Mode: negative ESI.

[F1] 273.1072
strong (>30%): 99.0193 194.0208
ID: C11H17N2O6-; most likely C11H18N2O6 as [M-H]-. No structure assigned. Class: Carboxylic acids and derivatives. A better scan would help confirm this. Estimated probability 0.74. tR 163 s. CE 30.
Peaks: 99.0193: C3H3N2O2- (loss of C8H14O4)

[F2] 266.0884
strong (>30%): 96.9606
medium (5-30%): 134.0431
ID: The ion is C10H12N5O4-. A better scan would help confirm this. Some main peaks are unassigned, so the spectrum may be mixed. The spectrum may be mixed. tR 164 s. CE 30.

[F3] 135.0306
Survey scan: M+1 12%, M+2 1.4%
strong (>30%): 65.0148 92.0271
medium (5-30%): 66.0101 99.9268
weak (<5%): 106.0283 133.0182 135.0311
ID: The ion is C5H3N4O-. Some main peaks are unassigned, so the spectrum may be mixed. tR 164 s. CE 30.

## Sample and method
MS platform: ABI Sciex 6600 TripleTOF
Run type: pooled QC
Method: HILIC, negative mode
Run details: chromatography: HILIC; ACQUITY UPLC BEH Amide (100 x 2.1mm,1.7um); material: Holobiont; sample source: holobiont
Project: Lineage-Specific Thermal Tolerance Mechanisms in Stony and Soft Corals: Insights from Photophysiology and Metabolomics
